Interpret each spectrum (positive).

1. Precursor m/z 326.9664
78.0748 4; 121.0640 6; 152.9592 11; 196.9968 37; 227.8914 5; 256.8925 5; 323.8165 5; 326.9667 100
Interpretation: Unassigned. Eluted at 0.3 min.

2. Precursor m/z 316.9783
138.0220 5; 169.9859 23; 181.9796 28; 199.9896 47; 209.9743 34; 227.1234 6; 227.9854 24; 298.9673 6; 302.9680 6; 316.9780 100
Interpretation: Reads as inorganic or metal-containing ion. Eluted at 0.3 min.

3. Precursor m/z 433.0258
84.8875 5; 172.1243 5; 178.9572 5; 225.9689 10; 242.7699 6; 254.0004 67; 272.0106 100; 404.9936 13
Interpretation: Ranked ion formulas (unconfirmed): C19H14ClN2O6S+ (73% of fragment height). Losses from the precursor: C2H4 to 404.9936. Eluted at 0.4 min.

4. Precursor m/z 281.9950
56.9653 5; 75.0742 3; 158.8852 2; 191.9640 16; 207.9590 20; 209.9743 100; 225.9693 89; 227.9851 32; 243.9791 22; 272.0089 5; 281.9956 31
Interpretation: Reads as inorganic or metal-containing ion. Eluted at 0.5 min.

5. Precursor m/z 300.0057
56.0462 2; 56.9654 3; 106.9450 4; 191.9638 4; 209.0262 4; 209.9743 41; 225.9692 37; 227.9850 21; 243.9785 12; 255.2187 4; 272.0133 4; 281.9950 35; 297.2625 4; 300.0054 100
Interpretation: Reads as inorganic or metal-containing ion. Eluted at 0.5 min.

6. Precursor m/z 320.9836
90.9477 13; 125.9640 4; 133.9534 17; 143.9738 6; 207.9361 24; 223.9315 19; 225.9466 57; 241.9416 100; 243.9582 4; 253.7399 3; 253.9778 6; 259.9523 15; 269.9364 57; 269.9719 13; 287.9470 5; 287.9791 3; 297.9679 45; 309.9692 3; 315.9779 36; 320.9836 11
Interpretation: Reads as inorganic or metal-containing ion. Eluted at 0.5 min.

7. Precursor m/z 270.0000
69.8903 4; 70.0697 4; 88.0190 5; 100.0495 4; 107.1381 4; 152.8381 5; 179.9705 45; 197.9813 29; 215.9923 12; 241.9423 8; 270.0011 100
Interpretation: Reads as inorganic or metal-containing ion. Eluted at 0.5 min.

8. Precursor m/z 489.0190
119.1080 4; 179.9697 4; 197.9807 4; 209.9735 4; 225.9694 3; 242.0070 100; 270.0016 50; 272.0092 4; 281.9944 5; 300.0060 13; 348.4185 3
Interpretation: Ranked ion formulas (unconfirmed): C18H18ClN2O8S2+ (90% of fragment height). Eluted at 0.5 min.

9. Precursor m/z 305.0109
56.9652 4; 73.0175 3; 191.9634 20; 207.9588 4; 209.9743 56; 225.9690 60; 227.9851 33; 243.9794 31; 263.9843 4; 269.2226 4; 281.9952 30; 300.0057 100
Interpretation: Reads as inorganic or metal-containing ion. Eluted at 0.5 min.

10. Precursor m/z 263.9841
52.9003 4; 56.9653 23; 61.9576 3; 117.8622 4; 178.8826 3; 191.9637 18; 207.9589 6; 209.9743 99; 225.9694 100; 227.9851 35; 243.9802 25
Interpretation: Reads as inorganic or metal-containing ion. Eluted at 0.5 min.

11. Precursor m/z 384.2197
67.0546 4 C5H7+; 81.0700 11 C6H9+; 93.0699 7 C7H9+; 95.0855 14 C7H11+; 107.0857 11 C8H11+; 109.1013 6 C8H13+; 119.0861 4; 121.1013 15 C9H13+; 126.0220 100 C2H8NO3S+; 133.1010 7 C10H13+; 135.1169 20 C10H15+; 145.1015 12 C11H13+; 147.1169 9 C11H15+; 149.0964 4 C10H13O+; 149.1323 11 C11H17+; 159.1170 8 C12H15+; 161.1327 8 C12H17+; 163.1117 7 C11H15O+; 163.1482 9 C12H19+; 173.1329 2; 177.1272 6 C12H17O+; 185.1328 7 C14H17+; 199.1477 5 C15H19+; 208.0638 6 C7H14NO4S+; 215.1794 2; 217.1954 6 C16H25+; 222.0792 2; 241.1953 44 C18H25+; 242.1983 5; 259.2057 41 C18H27O+; 274.1112 2; 288.1259 2; 384.2206 57 C20H34NO4S+ precursor
Interpretation: A weak lead: FA 18:4 amide of taurine, C20H33NO4S, [M+H]+. Eluted at 5.1 min.

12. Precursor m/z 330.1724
67.0542 2; 81.0701 7 C6H9+; 93.0700 3; 95.0857 14 C7H11+; 107.0858 8 C8H11+; 109.1011 15 C8H13+; 121.1013 7 C9H13+; 126.0220 100 C2H8NO3S+; 131.0855 10 C10H11+; 145.1013 12 C11H13+; 147.1168 4 C11H15+; 161.1327 8 C12H17+; 163.1102 2; 163.1480 20 C12H19+; 177.1638 4; 187.1482 44 C14H19+; 205.1588 49 C14H21O+; 206.1624 2; 222.0790 3; 330.1734 56 C16H28NO4S+ precursor
Interpretation: A weak lead: FA 14:3 amide of taurine, C16H27NO4S, [M+H]+. Eluted at 5.2 min.

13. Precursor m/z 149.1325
69.0702 10 C5H9+ loss of C6H8; 81.0701 13 C6H9+ loss of C5H8; 93.0699 40 C7H9+ loss of C4H8; 105.0336 7; 105.9630 9; 107.0857 44 C8H11+ loss of C3H6; 121.0283 100; 121.1009 23 C9H13+ loss of C2H4; 121.9203 6; 122.0186 7; 134.8862 7; 149.1328 49 C11H17+ precursor
Interpretation: Ion formula C11H17+; adduct and structure open. Eluted at 5.5 min.
Structure candidates for C11H18O [M+H-H2O]+, most likely first: 0.16 2-(4-methylcyclohex-3-en-1-yl)but-3-en-2-ol, C=CC(C)(O)C1CC=C(C)CC1; 0.07 3-[(1S)-4-methylcyclohex-3-en-1-yl]but-2-en-1-ol, CC1=CCC(C(C)=CCO)CC1; 0.07 C=CC(C)=CCCC(C)(O)C=C (in silico); 0.06 2,4-Undecadienal, CCCCCCC=CC=CC=O; 0.64 none of these

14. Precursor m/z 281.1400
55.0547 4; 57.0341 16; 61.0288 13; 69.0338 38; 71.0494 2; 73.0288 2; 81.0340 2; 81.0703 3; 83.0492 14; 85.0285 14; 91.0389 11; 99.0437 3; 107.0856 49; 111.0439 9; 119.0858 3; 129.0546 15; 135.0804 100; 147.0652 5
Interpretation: Ranked ion formulas (unconfirmed): C16H17N4O+ (53% of fragment height). Eluted at 5.6 min.

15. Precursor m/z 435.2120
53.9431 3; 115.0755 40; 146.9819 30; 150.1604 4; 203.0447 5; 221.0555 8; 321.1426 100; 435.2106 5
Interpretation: Ion C18H37NaO8P+, likely [M+Na]+ of C18H37O8P; structure open. Eluted at 6.2 min.

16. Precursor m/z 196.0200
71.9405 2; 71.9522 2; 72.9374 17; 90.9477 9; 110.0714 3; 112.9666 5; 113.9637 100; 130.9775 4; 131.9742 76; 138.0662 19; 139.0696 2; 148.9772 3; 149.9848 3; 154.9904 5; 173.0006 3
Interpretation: Reads as inorganic or metal-containing ion. Eluted at 7.4 min.

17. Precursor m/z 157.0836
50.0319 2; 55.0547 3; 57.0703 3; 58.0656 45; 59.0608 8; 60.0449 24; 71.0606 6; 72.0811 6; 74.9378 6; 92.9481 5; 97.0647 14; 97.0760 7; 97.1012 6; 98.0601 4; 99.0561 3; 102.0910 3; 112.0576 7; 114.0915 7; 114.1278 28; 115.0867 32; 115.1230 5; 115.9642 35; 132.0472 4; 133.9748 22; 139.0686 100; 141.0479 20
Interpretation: Unknown. Eluted at 11.8 min.

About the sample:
MS platform: Q Exactive
Method: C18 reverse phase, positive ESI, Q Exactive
Run type: standard
Data set: ONR Primary Bile acids
